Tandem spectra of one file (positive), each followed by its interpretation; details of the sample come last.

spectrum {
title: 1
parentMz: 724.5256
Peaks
119.086;21
203.179;55 [C15H23+]
266.284;58 [C18H36N+]
269.226;43 [C20H29+]
279.268;33
361.274;1000 [C23H37O3+]
364.261;643
438.296;25
484.281;62 [C25H43NO6P+]
583.508;216 [C39H67O3+]
706.517;53 [C41H73NO6P+]
724.527;856 [C41H75NO7P+ (precursor)]
}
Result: A weak lead: PE O-36:5, C41H74NO7P, [M+H]+. tR 6.7 min.

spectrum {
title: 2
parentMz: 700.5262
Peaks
266.283;35
279.267;25
337.273;1000 [C21H37O3+]
364.260;438
460.281;36
559.506;159 [C37H67O3+]
682.516;26
700.525;990 [C39H75NO7P+ (precursor)]
}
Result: A weak lead: PE O-34:3, C39H74NO7P, [M+H]+. tR 6.8 min.

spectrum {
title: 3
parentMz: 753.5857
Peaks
570.520;207
694.514;322 [C38H74NNaO6P+]
751.164;7
753.588;1000 [C41H83N2NaO6P+ (precursor)]
}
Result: C41H83N2NaO6P+; most likely C41H83N2O6P as [M+Na]+. No structure assigned. tR 6.6 min.

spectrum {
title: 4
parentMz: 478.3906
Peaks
88.076;43 [C4H10NO+]
88.113;1000 [C5H14N+]
337.273;32
448.271;26
460.184;25
460.424;22
478.389;391 [C29H52NO4+ (precursor)]
}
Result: Best ion formula, uncertain: C29H52NO4+. tR 6.1 min.

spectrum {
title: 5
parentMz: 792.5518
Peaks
184.073;429 [C5H15NO4P+]
603.534;34
609.541;27
651.534;1000 [C43H71O4+]
733.516;57 [C43H74O7P+]
786.598;45
}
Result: Best ion formula, uncertain: C45H79NO8P+. This scan alone may not settle the call. tR 7.0 min.

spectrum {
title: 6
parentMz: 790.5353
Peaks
184.073;1000 [C5H15NO4P+]
478.327;24
502.327;60 [C26H49NO6P+]
504.342;27
550.327;33
601.515;27
605.548;155 [C39H73O4+]
649.516;699
788.020;31
}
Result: Best ion formula, uncertain: C45H77NO8P+. Likely class: Glycerophospholipids. tR 6.4 min.

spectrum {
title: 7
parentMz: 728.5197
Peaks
146.982;38 [C2H5NaO4P+]
184.073;11
523.470;52
545.453;106
545.501;10
669.444;159 [C35H67NaO8P+]
669.496;23
728.519;1000 [C38H76NNaO8P+ (precursor)]
}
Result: C38H76NNaO8P+; most likely C38H76NO8P as [M+Na]+. No structure assigned. tR 6.1 min.

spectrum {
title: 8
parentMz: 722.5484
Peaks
184.074;16 [C5H15NO4P+]
264.268;7 [C18H34N+]
280.263;17 [C18H34NO+]
346.013;5
462.796;20
463.297;6 [C27H44O4P+]
502.497;62 [C34H64NO+]
503.500;16
520.507;87 [C34H66NO2+]
521.510;17
631.010;7
652.436;9
656.429;13
682.446;29
693.008;72
693.511;42 [C40H72NO6P+•]
720.221;5
720.724;7
722.547;1000 [C42H77NO6P+ (precursor)]
}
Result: Probably PC O-34:4, C42H78NO7P, as [M+H-H2O]+. This scan alone may not settle the call. tR 5.9 min.

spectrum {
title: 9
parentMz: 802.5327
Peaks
146.981;11 [C2H5NaO4P+]
184.073;11
502.329;6
503.331;5
597.486;16
619.469;180
743.461;184 [C41H69NaO8P+]
744.552;26
799.958;7
802.535;1000 [C44H78NNaO8P+ (precursor)]
}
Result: Probably PC 36:5, C44H78NO8P, as [M+Na]+. tR 6.0 min.

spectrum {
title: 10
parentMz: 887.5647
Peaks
184.074;70
269.227;25
341.304;86 [C21H41O3+]
520.505;23
627.534;1000 [C41H71O4+]
703.577;23
704.577;80
887.563;293 [C47H84O13P+ (precursor)]
}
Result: A weak lead: PI 38:4, C47H83O13P, [M+H]+. tR 5.9 min.

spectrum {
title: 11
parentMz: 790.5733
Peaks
146.981;11
184.072;102 [C5H15NO4P+]
185.075;14
186.077;6
478.325;12
585.519;18
605.545;31
607.502;43
649.506;6
649.534;5
731.496;218 [C43H72O7P+]
782.573;6
783.556;5
788.018;6
790.569;1000 [C46H81NO7P+ (precursor)]
}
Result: Probably PC O-38:7, C46H80NO7P, as [M+H]+. tR 6.8 min.

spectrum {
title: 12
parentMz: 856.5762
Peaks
146.980;6
184.073;100
185.076;12
186.077;6
651.530;17
673.514;160
769.591;11
797.509;196 [C45H75NaO8P+]
798.609;7
811.605;11
834.601;22
853.822;14
853.848;6
856.581;1000 [C48H84NNaO8P+ (precursor)]
}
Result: Probably PC 40:6, C48H84NO8P, as [M+Na]+. This scan alone may not settle the call. tR 6.9 min.

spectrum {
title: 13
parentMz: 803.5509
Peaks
86.097;5
125.000;20
184.073;168
185.075;10
478.327;55
479.334;11
496.341;7 [C24H51NO7P+]
502.266;11
502.330;70
503.301;8 [C22H48O10P+]
503.333;8
504.344;65
505.346;11
522.359;9
527.326;5
528.341;61 [C26H52NNaO6P+]
529.348;11
601.521;50
602.519;15
650.428;8
662.427;23
662.931;16
664.269;13
675.438;14
675.938;15
690.297;7
758.564;5
763.449;6
763.476;5
784.581;64
785.653;6
796.520;8
798.540;6
800.971;6
801.474;9
803.558;1000 [C40H81N2NaO10P+ (precursor)]
}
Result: Best ion formula, uncertain: C40H81N2NaO10P+. This ion alone may not settle the call. tR 6.5 min.

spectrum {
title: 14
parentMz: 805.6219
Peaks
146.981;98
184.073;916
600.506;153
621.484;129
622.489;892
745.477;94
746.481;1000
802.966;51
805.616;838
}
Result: The ion is C47H86N2O6P+. This scan alone may not settle the call. tR 6.2 min.

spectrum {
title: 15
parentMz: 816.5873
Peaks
86.097;7
184.073;243
185.077;6
528.345;5
550.329;8
627.533;6
633.531;7
757.509;18 [C43H75NaO7P+]
758.569;27
816.590;1000 [C46H84NNaO7P+ (precursor)]
}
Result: Best ion formula, uncertain: C46H84NNaO7P+. tR 6.7 min.

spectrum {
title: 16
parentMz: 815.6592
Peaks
125.001;34 [C2H6O4P+]
184.072;770 [C5H15NO4P+]
185.076;52
186.078;45
187.079;18
496.338;27
630.556;29
632.504;62 [C35H71NO6P+]
755.499;21
756.499;296
756.536;17
757.519;30
757.616;26
797.667;39
810.597;152
815.659;1000 [C46H92N2O7P+ (precursor)]
}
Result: C46H92N2O7P+; most likely C46H88NO7P as [M+NH4]+. No structure assigned. This scan alone may not settle the call. tR 6.7 min.

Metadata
Species: Homo sapiens
Preparation in this study: Serum lipid extraction.
Study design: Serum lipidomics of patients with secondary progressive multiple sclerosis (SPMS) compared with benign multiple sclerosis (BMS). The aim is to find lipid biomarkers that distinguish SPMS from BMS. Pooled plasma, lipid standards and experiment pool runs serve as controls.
Sample: material: serum; method: LC-QTOF positive mode; clinical group: benign multiple sclerosis
Study: Metabolomics Workbench ST000688 - GNPS - Biomarkers for different types of Multiple Scelerosis (MS) (BMS vs SPMS lipidomics)
